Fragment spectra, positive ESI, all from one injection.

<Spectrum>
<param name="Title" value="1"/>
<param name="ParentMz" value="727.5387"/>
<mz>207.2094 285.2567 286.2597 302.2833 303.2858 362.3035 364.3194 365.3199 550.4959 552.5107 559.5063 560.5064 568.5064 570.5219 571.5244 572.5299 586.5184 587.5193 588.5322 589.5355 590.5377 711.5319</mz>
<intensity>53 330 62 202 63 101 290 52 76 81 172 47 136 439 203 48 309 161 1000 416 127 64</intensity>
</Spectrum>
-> Mass differences fit C2H8NO4P to 586.5184. Fragment formulas: 586.5184 C38H68NO3+, 570.5219 C38H68NO2+, 568.5064 C38H66NO2+, 364.3194 C23H42NO2+, 302.2833 C21H36N+, 285.2567 C21H33+. Best ion formula, uncertain: C40H76N2O7P+. (p = 0.74). RT 943 s.

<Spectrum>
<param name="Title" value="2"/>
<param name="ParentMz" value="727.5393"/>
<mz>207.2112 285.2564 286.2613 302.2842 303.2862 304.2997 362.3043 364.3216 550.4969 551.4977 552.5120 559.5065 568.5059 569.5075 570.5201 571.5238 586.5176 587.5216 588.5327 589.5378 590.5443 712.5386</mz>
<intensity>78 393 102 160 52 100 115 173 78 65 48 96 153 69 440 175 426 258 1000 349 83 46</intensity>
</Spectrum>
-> Peaks explained: 588.5327 C38H70NO3+, 586.5176 C38H68NO3+, 364.3216 C23H42NO2+, 285.2564 C21H33+. Likely formula C40H75N2O7P ([M+H]+, ion C40H76N2O7P+). (p = 0.74). RT 933 s.

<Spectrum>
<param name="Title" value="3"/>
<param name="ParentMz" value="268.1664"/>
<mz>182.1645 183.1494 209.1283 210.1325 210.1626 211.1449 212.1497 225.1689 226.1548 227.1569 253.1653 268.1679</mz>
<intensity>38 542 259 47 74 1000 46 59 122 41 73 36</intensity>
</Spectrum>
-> Tentative formulas, best first: C13H22N3O3+ (73% of fragment height). RT 119 s.

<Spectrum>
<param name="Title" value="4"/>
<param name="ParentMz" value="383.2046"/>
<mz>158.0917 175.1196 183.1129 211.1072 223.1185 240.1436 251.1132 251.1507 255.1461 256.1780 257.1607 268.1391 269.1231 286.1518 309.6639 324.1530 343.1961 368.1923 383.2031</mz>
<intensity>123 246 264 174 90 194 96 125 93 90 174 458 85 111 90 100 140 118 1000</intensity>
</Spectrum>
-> Main product ions: 268.1391 C11H18N5O3+, 211.1072 C10H15N2O3+, 183.1129 C9H15N2O2+, 175.1196 C6H15N4O2+. Best ion formula, uncertain: C16H27N6O5+. (p = 0.63). RT 55 s.

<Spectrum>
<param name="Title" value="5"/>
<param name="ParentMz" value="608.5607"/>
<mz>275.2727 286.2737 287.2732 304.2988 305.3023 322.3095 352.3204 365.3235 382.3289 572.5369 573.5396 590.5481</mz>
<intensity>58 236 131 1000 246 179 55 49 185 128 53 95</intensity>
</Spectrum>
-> Main product ions: 572.5369 C38H70NO2+, 382.3289 C23H44NO3+, 322.3095 C21H40NO+, 304.2988 C21H38N+, 287.2732 C21H35+, 286.2737 C17H36NO2+. Likely the lipid Cer 38:2;O3 (C38H73NO4, [M+H]+). (p = 0.89). RT 1195 s.

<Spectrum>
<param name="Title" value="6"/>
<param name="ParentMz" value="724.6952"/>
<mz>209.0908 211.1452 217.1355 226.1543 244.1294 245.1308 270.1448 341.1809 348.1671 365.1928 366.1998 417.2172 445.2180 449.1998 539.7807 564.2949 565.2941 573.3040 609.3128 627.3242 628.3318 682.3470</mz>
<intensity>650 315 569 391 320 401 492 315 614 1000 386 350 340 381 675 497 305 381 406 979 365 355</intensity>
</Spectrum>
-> Best ion formula, uncertain: C49H90NO2+. RT 266 s.

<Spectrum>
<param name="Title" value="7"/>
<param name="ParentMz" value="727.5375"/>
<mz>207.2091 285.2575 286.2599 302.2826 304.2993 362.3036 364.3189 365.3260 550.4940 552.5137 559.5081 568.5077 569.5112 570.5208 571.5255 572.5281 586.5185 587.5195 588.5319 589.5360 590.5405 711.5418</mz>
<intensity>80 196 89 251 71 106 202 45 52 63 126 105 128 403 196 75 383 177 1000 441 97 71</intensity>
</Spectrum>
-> Mass differences fit C2H8NO4P to 586.5185. Peaks explained: 586.5185 C38H68NO3+, 302.2826 C21H36N+. Best ion formula, uncertain: C40H76N2O7P+. RT 940 s.

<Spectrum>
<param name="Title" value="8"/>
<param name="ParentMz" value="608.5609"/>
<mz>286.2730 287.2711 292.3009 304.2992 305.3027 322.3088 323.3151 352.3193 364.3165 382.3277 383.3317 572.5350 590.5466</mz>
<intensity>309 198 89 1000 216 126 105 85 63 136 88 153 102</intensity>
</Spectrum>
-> Main product ions: 304.2992 C21H38N+, 287.2711 C21H35+, 286.2730 C17H36NO2+. Likely the lipid Cer 38:2;O3 (C38H73NO4, [M+H]+). (p = 0.89). RT 1193 s.

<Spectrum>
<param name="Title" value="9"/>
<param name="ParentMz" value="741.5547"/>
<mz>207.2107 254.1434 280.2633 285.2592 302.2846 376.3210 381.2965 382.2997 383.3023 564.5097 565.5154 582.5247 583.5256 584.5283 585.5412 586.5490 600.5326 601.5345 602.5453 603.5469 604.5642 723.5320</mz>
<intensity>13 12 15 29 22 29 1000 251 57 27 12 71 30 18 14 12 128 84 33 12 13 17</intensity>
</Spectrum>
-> Main product ions: 600.5326 C39H70NO3+, 582.5247 C39H68NO2+. Best ion formula, uncertain: C41H78N2O7P+. RT 1046 s.

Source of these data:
Organism or sample type: Sorangium cellulosum
Instrument: maXis 4G
Sample metadata: extract: culture extract; method: SPL-MS2; strain: So ceGT47; medium: H medium
Dataset: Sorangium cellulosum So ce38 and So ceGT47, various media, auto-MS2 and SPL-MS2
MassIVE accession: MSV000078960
